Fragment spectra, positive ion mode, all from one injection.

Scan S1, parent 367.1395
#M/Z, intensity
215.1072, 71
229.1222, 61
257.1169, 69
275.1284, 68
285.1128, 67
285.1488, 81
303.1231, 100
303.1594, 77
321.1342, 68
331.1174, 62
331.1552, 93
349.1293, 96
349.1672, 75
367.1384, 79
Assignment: Ion C18H23O8+, likely [M+H]+ of C18H22O8; structure open. Retention time: 4.9 min.
Peaks:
215.1072 = C14H15O2+ (C4H8O6 lost)
229.1222 = C15H17O2+ (C3H6O6 lost)
257.1169 = C16H17O3+ (C2H6O5 lost)
275.1284 = C16H19O4+ (C2H4O4 lost)
285.1128 = C17H17O4+ (CH6O4 lost)
303.1231 = C17H19O5+ (CH2O2 + H2O lost)
321.1342 = C17H21O6+ (CH2O2 lost)
331.1174 = C18H19O6+ (2 H2O lost)
349.1293 = C18H21O7+ (H2O lost)
367.1384 = precursor

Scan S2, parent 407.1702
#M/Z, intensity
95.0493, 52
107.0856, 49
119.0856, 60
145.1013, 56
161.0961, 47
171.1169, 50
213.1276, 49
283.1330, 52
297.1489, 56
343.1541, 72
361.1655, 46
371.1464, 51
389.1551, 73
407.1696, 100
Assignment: The ion is C21H27O8+. Retention time: 5.9 min.
Peaks:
95.0493 = C6H7O+
107.0856 = C8H11+
119.0856 = C9H11+
145.1013 = C11H13+
161.0961 = C11H13O+
171.1169 = C13H15+
213.1276 = C15H17O+ (C6H10O7 lost)
283.1330 = C18H19O3+ (C3H8O5 lost)
297.1489 = C19H21O3+ (C2H6O5 lost)
343.1541 = C20H23O5+ (CH2O2 + H2O lost)
361.1655 = C20H25O6+ (CH2O2 lost)
407.1696 = precursor

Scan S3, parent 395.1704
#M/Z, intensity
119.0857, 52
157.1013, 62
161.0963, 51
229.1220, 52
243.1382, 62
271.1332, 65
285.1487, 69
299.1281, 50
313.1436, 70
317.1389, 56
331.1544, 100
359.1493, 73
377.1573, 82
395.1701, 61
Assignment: Ion C20H27O8+, likely [M+H]+ of C20H26O8; structure open. Retention time: 5.9 min.
Peaks:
119.0857 = C9H11+
157.1013 = C12H13+
161.0963 = C11H13O+
229.1220 = C15H17O2+ (C5H10O6 lost)
243.1382 = C16H19O2+ (C4H8O6 lost)
271.1332 = C17H19O3+ (C3H8O5 lost)
285.1487 = C18H21O3+ (C2H6O5 lost)
299.1281 = C18H19O4+ (C2H8O4 lost)
313.1436 = C19H21O4+ (CH6O4 lost)
317.1389 = C18H21O5+ (C2H6O3 lost)
331.1544 = C19H23O5+ (CH2O2 + H2O lost)
359.1493 = C20H23O6+ (2 H2O lost)
395.1701 = precursor

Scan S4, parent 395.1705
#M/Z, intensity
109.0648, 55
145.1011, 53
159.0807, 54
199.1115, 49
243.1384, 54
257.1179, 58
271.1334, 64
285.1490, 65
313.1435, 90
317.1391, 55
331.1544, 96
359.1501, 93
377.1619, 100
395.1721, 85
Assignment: Ion C20H27O8+, likely [M+H]+ of C20H26O8; structure open. Class: Prenol lipids. Retention time: 5.1 min.
Peaks:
109.0648 = C7H9O+
145.1011 = C11H13+
159.0807 = C11H11O+
199.1115 = C14H15O+ (C6H12O7 lost)
243.1384 = C16H19O2+ (C4H8O6 lost)
257.1179 = C16H17O3+ (C4H10O5 lost)
271.1334 = C17H19O3+ (C3H8O5 lost)
285.1490 = C18H21O3+ (C2H6O5 lost)
313.1435 = C19H21O4+ (CH6O4 lost)
317.1391 = C18H21O5+ (C2H6O3 lost)
331.1544 = C19H23O5+ (CH2O2 + H2O lost)
359.1501 = C20H23O6+ (2 H2O lost)
395.1721 = precursor

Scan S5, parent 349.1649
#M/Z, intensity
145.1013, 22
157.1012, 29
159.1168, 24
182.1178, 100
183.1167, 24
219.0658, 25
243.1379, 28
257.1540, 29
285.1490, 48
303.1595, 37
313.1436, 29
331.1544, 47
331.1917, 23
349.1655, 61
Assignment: Ion C19H25O6+, likely [M+H]+ of C19H24O6; structure open. Retention time: 6.1 min.
Peaks:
145.1013 = C11H13+
157.1012 = C12H13+ (C7H12O6 lost)
159.1168 = C12H15+ (C7H10O6 lost)
183.1167 = C14H15+ (C5H10O6 lost)
219.0658 = C12H11O4+ (C7H14O2 lost)
243.1379 = C16H19O2+ (C3H6O4 lost)
257.1540 = C17H21O2+ (C2H4O4 lost)
285.1490 = C18H21O3+ (CH2O2 + H2O lost)
303.1595 = C18H23O4+ (CH2O2 lost)
313.1436 = C19H21O4+ (2 H2O lost)
331.1544 = C19H23O5+ (H2O lost)
349.1655 = precursor

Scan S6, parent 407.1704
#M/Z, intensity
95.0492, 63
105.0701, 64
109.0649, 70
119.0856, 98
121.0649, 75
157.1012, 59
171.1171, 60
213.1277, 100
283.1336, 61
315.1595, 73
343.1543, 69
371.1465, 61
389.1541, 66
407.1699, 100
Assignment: Ion C21H27O8+, likely [M+H]+ of C21H26O8; structure open. Retention time: 6.0 min.
Peaks:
95.0492 = C6H7O+
105.0701 = C8H9+
109.0649 = C7H9O+
119.0856 = C9H11+
121.0649 = C8H9O+
157.1012 = C12H13+
171.1171 = C13H15+
213.1277 = C15H17O+ (C6H10O7 lost)
283.1336 = C18H19O3+ (C3H8O5 lost)
315.1595 = C19H23O4+ (C2H4O4 lost)
343.1543 = C20H23O5+ (CH2O2 + H2O lost)
407.1699 = precursor

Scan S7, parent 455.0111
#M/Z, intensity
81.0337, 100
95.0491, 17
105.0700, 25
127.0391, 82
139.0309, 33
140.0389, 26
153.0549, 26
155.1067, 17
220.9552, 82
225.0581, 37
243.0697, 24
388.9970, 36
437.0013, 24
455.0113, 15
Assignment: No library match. Candidate ion formulas, none certain: C18H17O8P2S+ 0.09. Precursor loses H2O to 437.0013. Fragments with one fitting formula: 155.1067 C9H15O2+, 153.0549 C8H9O3+, 127.0391 C6H7O3+, 105.0700 C8H9+, 95.0491 C6H7O+, 81.0337 C5H5O+. Retention time: 5.7 min.

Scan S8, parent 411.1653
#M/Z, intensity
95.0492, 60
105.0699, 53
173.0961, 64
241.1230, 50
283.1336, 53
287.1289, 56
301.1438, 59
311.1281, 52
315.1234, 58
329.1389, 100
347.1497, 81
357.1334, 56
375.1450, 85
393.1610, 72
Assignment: Tentatively Bruceine D, CC1=CC(=O)C(O)C2(C)C1CC1OC(=O)C(O)C3(O)C4(C)OCC13C2C(O)C4O or a related isomer (C20H26O9, [M+H]+). Retention time: 4.6 min.
Peaks:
95.0492 = C6H7O+
105.0699 = C8H9+
173.0961 = C12H13O+
241.1230 = C16H17O2+ (C4H10O7 lost)
283.1336 = C18H19O3+ (C2H8O6 lost)
287.1289 = C17H19O4+ (C3H8O5 lost)
301.1438 = C18H21O4+ (C2H6O5 lost)
311.1281 = C19H19O4+ (CH8O5 lost)
315.1234 = C18H19O5+ (C2H8O4 lost)
329.1389 = C19H21O5+ (CH6O4 lost)
347.1497 = C19H23O6+ (CH2O2 + H2O lost)
357.1334 = C20H21O6+ (3 H2O lost)
375.1450 = C20H23O7+ (2 H2O lost)

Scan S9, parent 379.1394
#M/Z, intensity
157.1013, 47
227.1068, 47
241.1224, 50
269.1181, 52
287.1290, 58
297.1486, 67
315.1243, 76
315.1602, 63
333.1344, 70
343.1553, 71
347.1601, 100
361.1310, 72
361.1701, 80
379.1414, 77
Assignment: Ion formula probably C19H23O8+. Retention time: 4.7 min.
Peaks:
157.1013 = C12H13+
227.1068 = C15H15O2+ (C4H8O6 lost)
241.1224 = C16H17O2+ (C3H6O6 lost)
269.1181 = C17H17O3+ (C2H6O5 lost)
287.1290 = C17H19O4+ (C2H4O4 lost)
333.1344 = C18H21O6+ (CH2O2 lost)
379.1414 = precursor

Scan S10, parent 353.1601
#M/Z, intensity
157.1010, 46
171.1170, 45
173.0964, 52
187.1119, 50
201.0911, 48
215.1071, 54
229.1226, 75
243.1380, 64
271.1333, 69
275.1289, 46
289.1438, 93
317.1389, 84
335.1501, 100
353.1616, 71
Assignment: Ion C18H25O7+, likely [M+H]+ of C18H24O7; structure open. Retention time: 5.0 min.
Peaks:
157.1010 = C12H13+ (C6H12O7 lost)
171.1170 = C13H15+ (C5H10O7 lost)
173.0964 = C12H13O+ (C6H12O6 lost)
187.1119 = C13H15O+ (C5H10O6 lost)
201.0911 = C13H13O2+ (C5H12O5 lost)
215.1071 = C14H15O2+ (C4H10O5 lost)
229.1226 = C15H17O2+ (C3H8O5 lost)
243.1380 = C16H19O2+ (C2H6O5 lost)
271.1333 = C17H19O3+ (CH6O4 lost)
275.1289 = C16H19O4+ (C2H6O3 lost)
289.1438 = C17H21O4+ (CH2O2 + H2O lost)
317.1389 = C18H21O5+ (2 H2O lost)
353.1616 = precursor

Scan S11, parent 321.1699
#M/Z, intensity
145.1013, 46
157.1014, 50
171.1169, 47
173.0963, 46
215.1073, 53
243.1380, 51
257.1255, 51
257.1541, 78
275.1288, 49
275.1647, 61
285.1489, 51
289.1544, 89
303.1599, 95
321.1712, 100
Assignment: Ion C18H25O5+, likely [M+H]+ of C18H24O5; structure open. Retention time: 5.8 min.
Peaks:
145.1013 = C11H13+ (C7H12O5 lost)
157.1014 = C12H13+ (C6H12O5 lost)
171.1169 = C13H15+ (C5H10O5 lost)
173.0963 = C12H13O+ (C6H12O4 lost)
215.1073 = C14H15O2+ (C4H10O3 lost)
243.1380 = C16H19O2+ (C2H6O3 lost)
257.1541 = C17H21O2+ (CH2O2 + H2O lost)
275.1288 = C16H19O4+ (C2H6O lost)
275.1647 = C17H23O3+ (CH2O2 lost)
285.1489 = C18H21O3+ (2 H2O lost)
303.1599 = C18H23O4+ (H2O lost)
321.1712 = precursor

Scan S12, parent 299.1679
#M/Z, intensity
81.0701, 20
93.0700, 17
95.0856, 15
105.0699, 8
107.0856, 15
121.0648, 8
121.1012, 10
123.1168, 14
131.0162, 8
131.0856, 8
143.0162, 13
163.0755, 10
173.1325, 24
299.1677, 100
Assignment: Ion formula probably C16H27O3S+. Retention time: 4.7 min.
Peaks:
81.0701 = C6H9+
93.0700 = C7H9+
95.0856 = C7H11+
105.0699 = C8H9+ (C8H18O3S lost)
107.0856 = C8H11+ (C8H16O3S lost)
121.0648 = C8H9O+ (C8H18O2S lost)
121.1012 = C9H13+ (C7H14O3S lost)
123.1168 = C9H15+ (C7H12O3S lost)
131.0162 = C5H7O2S+ (C11H20O lost)
131.0856 = C10H11+ (C6H16O3S lost)
143.0162 = C6H7O2S+ (C10H20O lost)
163.0755 = C10H11O2+ (C6H16OS lost)
173.1325 = C13H17+ (C3H10O3S lost)
299.1677 = precursor

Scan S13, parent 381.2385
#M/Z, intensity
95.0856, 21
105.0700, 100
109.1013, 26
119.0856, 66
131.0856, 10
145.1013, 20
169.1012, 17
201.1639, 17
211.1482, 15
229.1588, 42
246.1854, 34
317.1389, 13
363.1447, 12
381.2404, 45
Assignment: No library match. Candidate ion formulas, none certain: C20H33N2O5+ 0.41. Fragments with one fitting formula: 169.1012 C13H13+, 145.1013 C11H13+, 131.0856 C10H11+, 119.0856 C9H11+, 109.1013 C8H13+, 105.0700 C8H9+, 95.0856 C7H11+. Retention time: 5.4 min.

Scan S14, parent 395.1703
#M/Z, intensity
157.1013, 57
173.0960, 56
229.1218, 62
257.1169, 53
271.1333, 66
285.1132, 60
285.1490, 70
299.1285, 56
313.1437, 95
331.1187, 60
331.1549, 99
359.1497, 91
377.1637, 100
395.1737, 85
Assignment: Ion C20H27O8+, likely [M+H]+ of C20H26O8; structure open. Class: Prenol lipids. Retention time: 4.9 min.
Peaks:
157.1013 = C12H13+
173.0960 = C12H13O+
229.1218 = C15H17O2+ (C5H10O6 lost)
257.1169 = C16H17O3+ (C4H10O5 lost)
271.1333 = C17H19O3+ (C3H8O5 lost)
285.1132 = C17H17O4+ (C3H10O4 lost)
285.1490 = C18H21O3+ (C2H6O5 lost)
299.1285 = C18H19O4+ (C2H8O4 lost)
313.1437 = C19H21O4+ (CH6O4 lost)
331.1187 = C18H19O6+ (C2H8O2 lost)
331.1549 = C19H23O5+ (CH2O2 + H2O lost)
359.1497 = C20H23O6+ (2 H2O lost)
395.1737 = precursor

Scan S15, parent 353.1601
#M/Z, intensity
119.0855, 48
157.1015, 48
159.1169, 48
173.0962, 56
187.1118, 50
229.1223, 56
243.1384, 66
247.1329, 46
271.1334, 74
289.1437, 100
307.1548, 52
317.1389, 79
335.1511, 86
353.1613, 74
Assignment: Ion formula probably C18H25O7+. Retention time: 5.1 min.
Peaks:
119.0855 = C9H11+
157.1015 = C12H13+ (C6H12O7 lost)
159.1169 = C12H15+ (C6H10O7 lost)
173.0962 = C12H13O+ (C6H12O6 lost)
187.1118 = C13H15O+ (C5H10O6 lost)
229.1223 = C15H17O2+ (C3H8O5 lost)
243.1384 = C16H19O2+ (C2H6O5 lost)
247.1329 = C15H19O3+ (C3H6O4 lost)
271.1334 = C17H19O3+ (CH6O4 lost)
289.1437 = C17H21O4+ (CH2O2 + H2O lost)
307.1548 = C17H23O5+ (CH2O2 lost)
317.1389 = C18H21O5+ (2 H2O lost)
353.1613 = precursor

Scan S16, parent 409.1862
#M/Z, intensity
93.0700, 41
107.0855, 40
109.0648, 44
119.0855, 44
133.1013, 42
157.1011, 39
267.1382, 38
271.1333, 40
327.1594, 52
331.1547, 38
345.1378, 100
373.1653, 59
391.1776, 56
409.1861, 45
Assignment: Ion C21H29O8+, likely [M+H]+ of C21H28O8; structure open. Retention time: 5.9 min.
Peaks:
93.0700 = C7H9+
107.0855 = C8H11+
109.0648 = C7H9O+
119.0855 = C9H11+
133.1013 = C10H13+
157.1011 = C12H13+
267.1382 = C18H19O2+ (C3H10O6 lost)
271.1333 = C17H19O3+ (C4H10O5 lost)
327.1594 = C20H23O4+ (CH6O4 lost)
331.1547 = C19H23O5+ (C2H6O3 lost)
373.1653 = C21H25O6+ (2 H2O lost)
409.1861 = precursor

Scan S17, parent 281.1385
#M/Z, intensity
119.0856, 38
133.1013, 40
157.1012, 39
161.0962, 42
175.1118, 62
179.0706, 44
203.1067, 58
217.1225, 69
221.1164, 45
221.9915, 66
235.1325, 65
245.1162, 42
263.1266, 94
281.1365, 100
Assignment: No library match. No confident formula. Precursor loses CH2O2 to 235.1325, C2H4O2 to 221.1164, CH2O2 + H2O to 217.1225, C6H10O5 to 119.0856. Fragments with one fitting formula: 157.1012 C12H13+, 133.1013 C10H13+, 119.0856 C9H11+. Retention time: 5.7 min.

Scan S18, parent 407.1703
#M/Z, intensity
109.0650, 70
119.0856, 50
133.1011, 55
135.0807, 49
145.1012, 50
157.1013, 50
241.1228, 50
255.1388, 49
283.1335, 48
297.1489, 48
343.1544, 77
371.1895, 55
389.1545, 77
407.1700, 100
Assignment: Ion C21H27O8+, likely [M+H]+ of C21H26O8; structure open. Class: Prenol lipids. Retention time: 6.1 min.
Peaks:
109.0650 = C7H9O+
119.0856 = C9H11+
133.1011 = C10H13+
135.0807 = C9H11O+
145.1012 = C11H13+
157.1013 = C12H13+
241.1228 = C16H17O2+ (C5H10O6 lost)
255.1388 = C17H19O2+ (C4H8O6 lost)
283.1335 = C18H19O3+ (C3H8O5 lost)
297.1489 = C19H21O3+ (C2H6O5 lost)
343.1544 = C20H23O5+ (CH2O2 + H2O lost)
407.1700 = precursor

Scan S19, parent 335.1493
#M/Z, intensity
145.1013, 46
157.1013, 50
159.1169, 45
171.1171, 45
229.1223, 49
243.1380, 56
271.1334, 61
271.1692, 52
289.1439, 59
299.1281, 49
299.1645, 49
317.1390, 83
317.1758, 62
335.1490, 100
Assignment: Ion C18H23O6+, likely [M+H]+ of C18H22O6; structure open. Retention time: 6.1 min.
Peaks:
145.1013 = C11H13+ (C7H10O6 lost)
157.1013 = C12H13+ (C6H10O6 lost)
159.1169 = C12H15+ (C6H8O6 lost)
171.1171 = C13H15+ (C5H8O6 lost)
229.1223 = C15H17O2+ (C3H6O4 lost)
243.1380 = C16H19O2+ (C2H4O4 lost)
271.1334 = C17H19O3+ (CH2O2 + H2O lost)
289.1439 = C17H21O4+ (CH2O2 lost)
299.1281 = C18H19O4+ (2 H2O lost)
317.1390 = C18H21O5+ (H2O lost)
335.1490 = precursor

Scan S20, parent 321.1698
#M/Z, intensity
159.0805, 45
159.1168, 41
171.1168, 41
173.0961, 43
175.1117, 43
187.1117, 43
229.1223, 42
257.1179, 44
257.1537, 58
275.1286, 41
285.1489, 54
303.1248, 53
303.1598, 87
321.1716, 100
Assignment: Ion C18H25O5+, likely [M+H]+ of C18H24O5; structure open. Retention time: 5.7 min.
Peaks:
159.0805 = C11H11O+ (C7H14O4 lost)
159.1168 = C12H15+ (C6H10O5 lost)
171.1168 = C13H15+ (C5H10O5 lost)
173.0961 = C12H13O+ (C6H12O4 lost)
175.1117 = C12H15O+ (C6H10O4 lost)
187.1117 = C13H15O+ (C5H10O4 lost)
229.1223 = C15H17O2+ (C3H8O3 lost)
257.1179 = C16H17O3+ (C2H8O2 lost)
257.1537 = C17H21O2+ (CH2O2 + H2O lost)
275.1286 = C16H19O4+ (C2H6O lost)
285.1489 = C18H21O3+ (2 H2O lost)
303.1598 = C18H23O4+ (H2O lost)
321.1716 = precursor

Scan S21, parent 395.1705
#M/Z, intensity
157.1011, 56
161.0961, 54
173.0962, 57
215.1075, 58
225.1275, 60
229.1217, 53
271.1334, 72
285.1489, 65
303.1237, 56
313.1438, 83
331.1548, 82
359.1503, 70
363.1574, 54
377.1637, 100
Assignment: Ion C20H27O8+, likely [M+H]+ of C20H26O8; structure open. Class: Prenol lipids. Retention time: 4.8 min.
Peaks:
157.1011 = C12H13+
161.0961 = C11H13O+
173.0962 = C12H13O+
215.1075 = C14H15O2+ (C6H12O6 lost)
225.1275 = C16H17O+ (C4H10O7 lost)
229.1217 = C15H17O2+ (C5H10O6 lost)
271.1334 = C17H19O3+ (C3H8O5 lost)
285.1489 = C18H21O3+ (C2H6O5 lost)
303.1237 = C17H19O5+ (C3H8O3 lost)
313.1438 = C19H21O4+ (CH6O4 lost)
331.1548 = C19H23O5+ (CH2O2 + H2O lost)

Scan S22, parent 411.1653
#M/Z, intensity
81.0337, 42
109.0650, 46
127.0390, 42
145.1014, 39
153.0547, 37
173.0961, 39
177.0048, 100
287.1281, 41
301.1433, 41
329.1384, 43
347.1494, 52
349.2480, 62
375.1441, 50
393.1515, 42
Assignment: Ion C20H27O9+, likely [M+H]+ of C20H26O9; structure open. Retention time: 5.4 min.
Peaks:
81.0337 = C5H5O+
109.0650 = C7H9O+
127.0390 = C6H7O3+
145.1014 = C11H13+
153.0547 = C8H9O3+
173.0961 = C12H13O+
287.1281 = C17H19O4+ (C3H8O5 lost)
301.1433 = C18H21O4+ (C2H6O5 lost)
329.1384 = C19H21O5+ (CH6O4 lost)
347.1494 = C19H23O6+ (CH2O2 + H2O lost)
375.1441 = C20H23O7+ (2 H2O lost)

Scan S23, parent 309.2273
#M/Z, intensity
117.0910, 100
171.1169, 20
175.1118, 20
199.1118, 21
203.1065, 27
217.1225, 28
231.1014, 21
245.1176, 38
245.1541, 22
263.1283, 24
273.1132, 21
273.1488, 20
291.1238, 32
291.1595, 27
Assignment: Ion C15H33O6+, likely [M+H]+ of C15H32O6; structure open. Retention time: 5.4 min.

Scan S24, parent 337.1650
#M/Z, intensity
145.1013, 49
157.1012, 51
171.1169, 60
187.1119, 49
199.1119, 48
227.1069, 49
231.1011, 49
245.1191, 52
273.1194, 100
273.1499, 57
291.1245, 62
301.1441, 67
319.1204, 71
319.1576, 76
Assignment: Ion C18H25O6+, likely [M+H]+ of C18H24O6; structure open. Retention time: 4.7 min.
Peaks:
145.1013 = C11H13+ (C7H12O6 lost)
157.1012 = C12H13+ (C6H12O6 lost)
171.1169 = C13H15+ (C5H10O6 lost)
187.1119 = C13H15O+ (C5H10O5 lost)
199.1119 = C14H15O+ (C4H10O5 lost)
227.1069 = C15H15O2+ (C3H10O4 lost)
231.1011 = C14H15O3+ (C4H10O3 lost)
301.1441 = C18H21O4+ (2 H2O lost)

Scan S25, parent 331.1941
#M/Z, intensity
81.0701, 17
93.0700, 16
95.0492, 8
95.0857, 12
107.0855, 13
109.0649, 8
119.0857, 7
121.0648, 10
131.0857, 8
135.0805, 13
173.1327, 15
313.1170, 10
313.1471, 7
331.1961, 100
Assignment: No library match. Candidate ion formulas, none certain: C17H31O4S+ 0.40. Fragments with one fitting formula: 173.1327 C13H17+, 131.0857 C10H11+, 121.0648 C8H9O+, 119.0857 C9H11+, 109.0649 C7H9O+, 107.0855 C8H11+, 95.0857 C7H11+, 95.0492 C6H7O+, 93.0700 C7H9+, 81.0701 C6H9+. Retention time: 5.1 min.

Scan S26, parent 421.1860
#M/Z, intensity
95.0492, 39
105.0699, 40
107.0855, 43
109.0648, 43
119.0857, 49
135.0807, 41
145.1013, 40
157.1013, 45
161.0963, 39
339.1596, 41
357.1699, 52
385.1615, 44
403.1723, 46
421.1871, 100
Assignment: Ion C22H29O8+, likely [M+H]+ of C22H28O8; structure open. Retention time: 6.3 min.
Peaks:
95.0492 = C6H7O+
105.0699 = C8H9+
107.0855 = C8H11+
109.0648 = C7H9O+
119.0857 = C9H11+
135.0807 = C9H11O+
145.1013 = C11H13+
157.1013 = C12H13+
161.0963 = C11H13O+
339.1596 = C21H23O4+ (CH6O4 lost)
357.1699 = C21H25O5+ (CH2O2 + H2O lost)
421.1871 = precursor

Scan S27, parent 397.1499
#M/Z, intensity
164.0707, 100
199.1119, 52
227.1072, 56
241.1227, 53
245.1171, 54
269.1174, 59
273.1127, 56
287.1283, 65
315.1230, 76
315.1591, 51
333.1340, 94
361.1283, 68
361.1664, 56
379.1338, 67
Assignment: Ion C19H25O9+, likely [M+H]+ of C19H24O9; structure open. Retention time: 4.7 min.
Peaks:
199.1119 = C14H15O+ (C5H10O8 lost)
227.1072 = C15H15O2+ (C4H10O7 lost)
241.1227 = C16H17O2+ (C3H8O7 lost)
245.1171 = C15H17O3+ (C4H8O6 lost)
269.1174 = C17H17O3+ (C2H8O6 lost)
273.1127 = C16H17O4+ (C3H8O5 lost)
287.1283 = C17H19O4+ (C2H6O5 lost)
315.1230 = C18H19O5+ (CH6O4 lost)
333.1340 = C18H21O6+ (CH2O2 + H2O lost)
361.1283 = C19H21O7+ (2 H2O lost)

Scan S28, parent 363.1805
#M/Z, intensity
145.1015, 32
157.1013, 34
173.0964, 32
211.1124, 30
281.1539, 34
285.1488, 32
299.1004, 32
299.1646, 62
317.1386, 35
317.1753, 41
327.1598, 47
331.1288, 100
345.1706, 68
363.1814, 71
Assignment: Ion C20H27O6+, likely [M+H]+ of C20H26O6; structure open. Retention time: 6.1 min.
Peaks:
145.1015 = C11H13+
157.1013 = C12H13+
173.0964 = C12H13O+ (C8H14O5 lost)
211.1124 = C15H15O+ (C5H12O5 lost)
281.1539 = C19H21O2+ (CH6O4 lost)
285.1488 = C18H21O3+ (C2H6O3 lost)
299.1646 = C19H23O3+ (CH2O2 + H2O lost)
317.1386 = C18H21O5+ (C2H6O lost)
317.1753 = C19H25O4+ (CH2O2 lost)
327.1598 = C20H23O4+ (2 H2O lost)
345.1706 = C20H25O5+ (H2O lost)
363.1814 = precursor

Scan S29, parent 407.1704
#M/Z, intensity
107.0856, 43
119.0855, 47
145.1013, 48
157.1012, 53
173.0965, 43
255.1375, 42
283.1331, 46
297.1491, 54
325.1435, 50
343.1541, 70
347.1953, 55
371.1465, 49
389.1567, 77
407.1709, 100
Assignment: Ion C21H27O8+, likely [M+H]+ of C21H26O8; structure open. Retention time: 5.8 min.
Peaks:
107.0856 = C8H11+
119.0855 = C9H11+
145.1013 = C11H13+
157.1012 = C12H13+
173.0965 = C12H13O+
255.1375 = C17H19O2+ (C4H8O6 lost)
283.1331 = C18H19O3+ (C3H8O5 lost)
297.1491 = C19H21O3+ (C2H6O5 lost)
325.1435 = C20H21O4+ (CH6O4 lost)
343.1541 = C20H23O5+ (CH2O2 + H2O lost)
407.1709 = precursor

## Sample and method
Source given for the study: environmental samples
Acquired on: Q Exactive
Study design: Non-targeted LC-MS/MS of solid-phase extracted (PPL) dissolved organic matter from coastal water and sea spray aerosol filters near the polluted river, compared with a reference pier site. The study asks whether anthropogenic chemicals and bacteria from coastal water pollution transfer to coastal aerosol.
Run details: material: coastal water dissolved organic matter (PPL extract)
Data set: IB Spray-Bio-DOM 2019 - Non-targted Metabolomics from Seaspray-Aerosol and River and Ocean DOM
